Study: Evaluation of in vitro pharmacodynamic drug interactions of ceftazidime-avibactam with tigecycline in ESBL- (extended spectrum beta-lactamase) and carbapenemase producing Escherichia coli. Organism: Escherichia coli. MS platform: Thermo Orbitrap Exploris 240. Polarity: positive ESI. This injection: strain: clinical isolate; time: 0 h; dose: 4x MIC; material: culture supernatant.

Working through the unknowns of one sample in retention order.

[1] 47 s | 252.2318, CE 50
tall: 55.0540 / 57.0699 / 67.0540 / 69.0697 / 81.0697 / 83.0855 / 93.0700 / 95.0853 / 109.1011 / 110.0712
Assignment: A weak lead: FA 16:2 amide, C16H29NO, [M+H]+. Estimated probability 0.52.
Peaks:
- 109.1011 = C8H13+
- 95.0853 = C7H11+
- 93.0700 = C7H9+
- 83.0855 = C6H11+
- 81.0697 = C6H9+
- 69.0697 = C5H9+
- 67.0540 = C5H7+
- 57.0699 = C4H9+
- 55.0540 = C4H7+

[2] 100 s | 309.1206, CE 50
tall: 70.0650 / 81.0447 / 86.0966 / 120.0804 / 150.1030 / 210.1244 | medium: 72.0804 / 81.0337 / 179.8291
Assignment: Likely formula C13H22N2O4 ([M+K]+, ion C13H22KN2O4+). This ion alone may not settle the call. Estimated probability 0.90.
Peaks:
- 210.1244 = C10H21KNO+ loss of C3HNO3
- 150.1030 = C10H14O+•
- 120.0804 = C8H10N+
- 86.0966 = C5H12N+
- 81.0447 = C4H5N2+
- 81.0337 = C5H5O+
- 72.0804 = C4H10N+
- 70.0650 = C4H8N+

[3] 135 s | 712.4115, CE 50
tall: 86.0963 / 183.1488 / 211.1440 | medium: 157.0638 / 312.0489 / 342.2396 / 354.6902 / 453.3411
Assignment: Fragments with one fitting formula: 86.0963 C5H12N+. Often a marker: 86.0963 (leucine or isoleucine immonium); isomers are possible.

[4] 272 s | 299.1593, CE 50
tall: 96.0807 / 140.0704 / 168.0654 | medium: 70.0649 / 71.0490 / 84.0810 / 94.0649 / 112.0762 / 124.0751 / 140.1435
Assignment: Likely formula C14H22N2O5 ([M+H]+, ion C14H23N2O5+). Estimated probability 0.74.
Peaks:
- 168.0654 = C8H10NO3+
- 140.1435 = C9H18N+
- 140.0704 = C7H10NO2+
- 124.0751 = C7H10NO+
- 112.0762 = C6H10NO+
- 96.0807 = C6H10N+
- 94.0649 = C6H8N+
- 84.0810 = C5H10N+
- 71.0490 = C4H7O+
- 70.0649 = C4H8N+

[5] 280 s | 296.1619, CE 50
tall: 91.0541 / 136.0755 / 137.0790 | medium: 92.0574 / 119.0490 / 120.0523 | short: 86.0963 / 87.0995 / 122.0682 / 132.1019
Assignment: Fragments with one fitting formula: 136.0755 C8H10NO+, 91.0541 C7H7+, 86.0963 C5H12N+. Often a marker: 136.0755 (tyrosine immonium), 91.0541 (benzyl or tropylium); isomers are possible. The spectrum may be mixed.

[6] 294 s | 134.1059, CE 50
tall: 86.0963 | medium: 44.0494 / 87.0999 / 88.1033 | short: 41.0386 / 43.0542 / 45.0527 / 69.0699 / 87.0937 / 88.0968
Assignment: Fragments with one fitting formula: 86.0963 C5H12N+. Often a marker: 86.0963 (leucine or isoleucine immonium); isomers are possible.

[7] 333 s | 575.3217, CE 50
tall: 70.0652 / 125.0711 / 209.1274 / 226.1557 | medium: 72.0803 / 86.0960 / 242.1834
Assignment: Fragments with one fitting formula: 125.0711 C6H9N2O+, 86.0960 C5H12N+, 72.0803 C4H10N+, 70.0652 C4H8N+. Often a marker: 86.0960 (leucine or isoleucine immonium), 70.0652 (proline immonium); isomers are possible.

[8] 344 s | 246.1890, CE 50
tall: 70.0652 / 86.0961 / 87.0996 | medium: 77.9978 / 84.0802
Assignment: [M+H]+ of C12H24N2O3; a weak lead is H-Leu-Ile-OH, CCC(C)C(NC(=O)C(N)CC(C)C)C(=O)O or something close to it. Likely class: Carboxylic acids and derivatives. What was isolated is the M+1 isotope of that ion. Estimated probability 0.54.

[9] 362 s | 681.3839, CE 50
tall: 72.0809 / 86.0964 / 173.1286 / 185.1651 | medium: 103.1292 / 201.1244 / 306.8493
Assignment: Fragments with one fitting formula: 173.1286 C8H17N2O2+, 86.0964 C5H12N+, 72.0809 C4H10N+. Often a marker: 86.0964 (leucine or isoleucine immonium); isomers are possible.

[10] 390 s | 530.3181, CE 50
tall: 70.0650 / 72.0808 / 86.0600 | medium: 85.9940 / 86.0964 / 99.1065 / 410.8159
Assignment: Fragments with one fitting formula: 86.0964 C5H12N+, 86.0600 C4H8NO+, 72.0808 C4H10N+, 70.0650 C4H8N+. Often a marker: 86.0964 (leucine or isoleucine immonium), 70.0650 (proline immonium); isomers are possible.

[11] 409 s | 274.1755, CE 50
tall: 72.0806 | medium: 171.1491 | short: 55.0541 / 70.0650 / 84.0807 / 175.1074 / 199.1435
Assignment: [M+H]+ of C12H23N3O4; a weak lead is Val-Val-Gly, CC(C)C(N)C(=O)NC(C(=O)NCC(=O)O)C(C)C or something close to it. Estimated probability 0.60.
Peaks:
- 171.1491 = C9H19N2O+
- 72.0806 = C4H10N+
- 55.0541 = C4H7+
Chance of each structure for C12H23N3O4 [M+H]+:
- Val-Val-Gly, CC(C)C(N)C(=O)NC(C(=O)NCC(=O)O)C(C)C 60%
- none of these 40%

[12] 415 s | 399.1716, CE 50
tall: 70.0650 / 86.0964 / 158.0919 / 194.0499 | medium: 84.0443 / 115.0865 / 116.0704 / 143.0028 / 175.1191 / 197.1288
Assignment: Tentative composition C19H23F3N3O3+. What was isolated is the M+1 isotope of that ion. Estimated probability 0.67.

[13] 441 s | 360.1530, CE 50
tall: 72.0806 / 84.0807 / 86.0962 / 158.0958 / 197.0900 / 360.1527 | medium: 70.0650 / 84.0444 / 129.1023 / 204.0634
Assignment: Tentative composition C16H23N3NaO5+. This ion alone may not settle the call. Estimated probability 0.71.
Peaks:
- 360.1527 = C16H23N3NaO5+ precursor
- 204.0634 = C9H11NNaO3+
- 197.0900 = C7H14N2NaO3+
- 158.0958 = C11H12N+
- 129.1023 = C6H13N2O+
- 86.0962 = C5H12N+
- 84.0807 = C5H10N+
- 84.0444 = C4H6NO+
- 72.0806 = C4H10N+
- 70.0650 = C4H8N+

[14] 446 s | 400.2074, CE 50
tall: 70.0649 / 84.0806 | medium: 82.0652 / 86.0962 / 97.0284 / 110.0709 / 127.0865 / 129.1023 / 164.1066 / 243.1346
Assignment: Tentative composition C18H30N3O7+. This ion alone may not settle the call. Estimated probability 0.88.
Peaks:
- 243.1346 = C11H19N2O4+
- 164.1066 = C10H14NO+
- 129.1023 = C6H13N2O+
- 127.0865 = C6H11N2O+
- 110.0709 = C5H8N3+
- 97.0284 = C5H5O2+
- 86.0962 = C5H12N+
- 84.0806 = C5H10N+
- 82.0652 = C5H8N+
- 70.0649 = C4H8N+

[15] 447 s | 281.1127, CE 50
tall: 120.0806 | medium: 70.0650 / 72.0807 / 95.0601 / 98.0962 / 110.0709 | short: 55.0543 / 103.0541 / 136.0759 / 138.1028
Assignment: [M+H]+ of C13H16N2O5; probably H-phe-asp-oh, NC(Cc1ccccc1)C(=O)NC(CC(=O)O)C(=O)O or a near isomer. Estimated probability 0.71. The spectrum may be mixed.
Peaks:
- 136.0759 = C8H10NO+
- 120.0806 = C8H10N+
- 103.0541 = C8H7+
- 98.0962 = C6H12N+
- 95.0601 = C5H7N2+
- 72.0807 = C4H10N+
- 70.0650 = C4H8N+
- 55.0543 = C4H7+
Chance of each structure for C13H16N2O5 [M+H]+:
- H-phe-asp-oh, NC(Cc1ccccc1)C(=O)NC(CC(=O)O)C(=O)O 71%
- none of these 29%

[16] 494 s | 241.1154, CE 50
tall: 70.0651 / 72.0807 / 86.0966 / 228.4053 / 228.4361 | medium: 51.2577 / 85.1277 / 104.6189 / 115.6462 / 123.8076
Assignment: The ion is C9H18N2NaO4+. This ion alone may not settle the call. Much of the strong signal is not assigned to this ion.

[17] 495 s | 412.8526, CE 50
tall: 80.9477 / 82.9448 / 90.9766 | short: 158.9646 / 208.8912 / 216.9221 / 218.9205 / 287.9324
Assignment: Reads as inorganic or metal-containing ion. Estimated probability 0.80.

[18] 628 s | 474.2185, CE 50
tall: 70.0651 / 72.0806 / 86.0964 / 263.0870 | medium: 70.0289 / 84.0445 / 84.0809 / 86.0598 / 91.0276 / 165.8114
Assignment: Likely formula C19H31N5O9 ([M+H]+, ion C19H32N5O9+). This scan alone may not settle the call. Estimated probability 0.90.
Peaks:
- 263.0870 = C9H15N2O7+
- 86.0964 = C5H12N+
- 86.0598 = C4H8NO+
- 84.0809 = C5H10N+
- 84.0445 = C4H6NO+
- 72.0806 = C4H10N+
- 70.0651 = C4H8N+
- 70.0289 = C3H4NO+

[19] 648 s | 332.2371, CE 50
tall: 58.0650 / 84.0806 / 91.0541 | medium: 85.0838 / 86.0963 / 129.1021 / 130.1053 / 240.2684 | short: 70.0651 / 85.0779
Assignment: Likely formula C15H30N4O4 ([M+H]+, ion C15H31N4O4+). What was isolated is the M+1 isotope of that ion. Estimated probability 0.93.

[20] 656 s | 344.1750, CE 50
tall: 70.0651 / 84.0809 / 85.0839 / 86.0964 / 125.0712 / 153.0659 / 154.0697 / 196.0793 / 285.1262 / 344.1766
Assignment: The ion is C13H23N6O5+. What was isolated is the M+1 isotope of that ion. Estimated probability 0.91.

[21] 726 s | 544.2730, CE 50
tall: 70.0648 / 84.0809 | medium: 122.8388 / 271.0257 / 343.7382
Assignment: Fragments with one fitting formula: 84.0809 C5H10N+, 70.0648 C4H8N+. Often a marker: 84.0809 (lysine or pipecolate immonium), 70.0648 (proline immonium); isomers are possible. Ranked ion formulas (unconfirmed): C26H42NO11+, score 0.11.

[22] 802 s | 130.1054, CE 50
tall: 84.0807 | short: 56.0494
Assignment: Likely formula C6H12N2O ([M+H]+, ion C6H13N2O+). Likely class: Carboxylic acids and derivatives. What was isolated is the M+1 isotope of that ion. Estimated probability 0.80. The spectrum may be mixed.

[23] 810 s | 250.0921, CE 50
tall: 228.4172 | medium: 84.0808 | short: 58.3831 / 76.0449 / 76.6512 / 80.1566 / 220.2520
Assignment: Tentative composition C9H16NO7+. This scan alone may not settle the call. Much of the strong signal is not assigned to this ion.

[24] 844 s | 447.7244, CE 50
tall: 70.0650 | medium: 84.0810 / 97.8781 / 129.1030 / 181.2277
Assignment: Fragments with one fitting formula: 84.0810 C5H10N+, 70.0650 C4H8N+. Often a marker: 84.0810 (lysine or pipecolate immonium), 70.0650 (proline immonium); isomers are possible.

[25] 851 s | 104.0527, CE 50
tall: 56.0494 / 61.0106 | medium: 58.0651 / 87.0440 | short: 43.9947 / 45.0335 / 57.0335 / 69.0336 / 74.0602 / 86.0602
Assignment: Likely formula C4H9NS ([M+H]+, ion C4H10NS+). This scan alone may not settle the call. Estimated probability 0.77. The spectrum may be mixed.
Peaks:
- 61.0106 = C2H5S+ loss of C2H5N
- 58.0651 = C3H8N+ loss of CH2S
- 56.0494 = C3H6N+ loss of CH4S
Chance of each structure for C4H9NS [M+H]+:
- Thiomorpholine, C1CSCCN1 27%
- 2-(aziridin-1-yl)ethanethiol, SCCN1CC1 4%
- 1-methylsulfanylpropan-2-imine, CSCC(C)=N 3%
- none of these 66%

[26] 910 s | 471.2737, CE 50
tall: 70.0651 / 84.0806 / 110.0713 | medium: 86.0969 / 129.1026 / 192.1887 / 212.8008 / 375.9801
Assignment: Fragments with one fitting formula: 110.0713 C5H8N3+, 84.0806 C5H10N+, 70.0651 C4H8N+. Often a marker: 110.0713 (histidine immonium), 84.0806 (lysine or pipecolate immonium), 70.0651 (proline immonium); isomers are possible.

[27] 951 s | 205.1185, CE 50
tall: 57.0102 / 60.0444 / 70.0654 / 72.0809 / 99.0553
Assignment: Tentative composition C8H17N2O4+. Estimated probability 0.51.
Peaks:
- 99.0553 = C4H7N2O+
- 72.0809 = C4H10N+
- 70.0654 = C4H8N+
- 60.0444 = C2H6NO+

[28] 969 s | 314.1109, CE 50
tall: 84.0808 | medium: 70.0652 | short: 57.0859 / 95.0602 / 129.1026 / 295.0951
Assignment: Likely formula C11H21N3O5 ([M+K]+, ion C11H21KN3O5+). Likely class: Carboxylic acids and derivatives. This ion alone may not settle the call. Estimated probability 0.86.
Peaks:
- 129.1026 = C6H13N2O+
- 95.0602 = C5H7N2+
- 84.0808 = C5H10N+
- 70.0652 = C4H8N+

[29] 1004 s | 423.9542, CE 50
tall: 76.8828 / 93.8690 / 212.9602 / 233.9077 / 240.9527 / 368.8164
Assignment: Reads as inorganic or metal-containing ion. Estimated probability 0.65.

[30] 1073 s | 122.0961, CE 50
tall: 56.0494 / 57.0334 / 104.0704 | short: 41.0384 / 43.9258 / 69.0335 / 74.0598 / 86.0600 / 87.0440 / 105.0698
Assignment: The ion is C8H12N+. The spectrum may be mixed.

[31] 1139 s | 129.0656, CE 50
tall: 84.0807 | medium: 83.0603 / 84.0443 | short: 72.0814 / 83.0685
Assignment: Likely formula C5H8N2O2 ([M+H]+, ion C5H9N2O2+). Much of the strong signal is not assigned to this ion. The spectrum may be mixed.
